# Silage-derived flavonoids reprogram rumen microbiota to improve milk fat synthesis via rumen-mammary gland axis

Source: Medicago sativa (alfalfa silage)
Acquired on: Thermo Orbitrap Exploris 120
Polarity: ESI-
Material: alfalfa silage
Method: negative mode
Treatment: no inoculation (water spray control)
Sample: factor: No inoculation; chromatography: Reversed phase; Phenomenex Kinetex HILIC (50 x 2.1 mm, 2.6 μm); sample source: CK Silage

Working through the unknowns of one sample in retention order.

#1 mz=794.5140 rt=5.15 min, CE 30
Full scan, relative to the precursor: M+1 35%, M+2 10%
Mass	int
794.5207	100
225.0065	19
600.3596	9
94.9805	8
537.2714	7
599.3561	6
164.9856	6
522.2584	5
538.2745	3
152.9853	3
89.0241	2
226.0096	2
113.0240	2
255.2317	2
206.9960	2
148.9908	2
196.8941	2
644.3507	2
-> Likely formula C41H78O12S ([M-H]-, ion C41H77O12S-). The selected precursor is its M+1 isotope peak. Estimated probability 0.83.

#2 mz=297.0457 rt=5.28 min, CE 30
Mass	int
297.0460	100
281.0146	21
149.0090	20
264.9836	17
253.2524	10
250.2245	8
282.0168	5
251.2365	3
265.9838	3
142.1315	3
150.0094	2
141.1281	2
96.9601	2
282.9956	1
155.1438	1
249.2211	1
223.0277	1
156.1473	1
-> No confident formula. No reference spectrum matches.

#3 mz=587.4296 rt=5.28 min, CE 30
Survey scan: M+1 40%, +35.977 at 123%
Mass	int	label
277.2162	100	C18H29O2-
309.2059	79	C18H29O4-
587.4257	42	precursor
251.1643	21	C15H23O3-
197.1175	17	C11H17O3-
211.1329	17	C12H19O3-
291.1954	16	C18H27O3-
278.2199	10
310.2093	8
327.2165	7	C18H31O5-
223.1699	6	C14H23O2-
209.1541	5	C13H21O2-
171.1020	4	C9H15O3-
111.0811	4
233.1542	4
292.1985	2
-> Best ion formula, uncertain: C36H59O6-. Estimated probability 0.51.

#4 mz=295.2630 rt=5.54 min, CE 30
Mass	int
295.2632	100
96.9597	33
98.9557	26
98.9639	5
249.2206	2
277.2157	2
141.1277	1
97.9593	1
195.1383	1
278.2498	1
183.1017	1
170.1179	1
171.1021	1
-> Likely formula C19H36O2 ([M-H]-, ion C19H35O2-). The spectrum may be mixed.

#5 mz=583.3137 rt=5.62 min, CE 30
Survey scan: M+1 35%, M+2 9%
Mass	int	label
583.3132	100	precursor
225.0066	10	C6H9O7S-
80.9649	6	HO3S-
164.9858	4	C4H5O5S-
299.0431	2	C9H15O9S-
94.9806	2	CH3O3S-
152.9858	2	C3H5O5S-
206.9960	1	C6H7O6S-
148.9910	1	C4H5O4S-
283.2636	1	C18H35O2-
134.9751	1	C3H3O4S-
125.0240	1	C6H5O3-
64.9253	1
71.0135	1	C3H3O2-
78.9857	1	CH3O2S-
-> A weak lead: SQMG 18:0, C27H52O11S, [M-H]-. Estimated probability 0.53.

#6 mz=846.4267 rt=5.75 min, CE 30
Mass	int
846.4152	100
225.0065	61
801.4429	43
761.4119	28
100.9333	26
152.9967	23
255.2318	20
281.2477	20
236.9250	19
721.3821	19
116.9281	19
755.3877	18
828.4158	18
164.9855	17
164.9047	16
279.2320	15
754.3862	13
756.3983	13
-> Neutral losses: H2O to 828.4158. No confident formula. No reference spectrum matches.

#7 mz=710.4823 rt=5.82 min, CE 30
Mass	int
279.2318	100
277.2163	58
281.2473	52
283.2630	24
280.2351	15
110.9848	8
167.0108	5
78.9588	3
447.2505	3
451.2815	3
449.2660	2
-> CCCCCC=CCC=CCCCCCCCC(=O)OCC(COP(=O)(O)OC)OC(=O)CCCCCCCC=CCC=CCCCCC or a close isomer (C40H71O8P, [M-H]-). Likely class: Glycerophospholipids. The selected precursor is its M+1 isotope peak. Estimated probability 0.93.
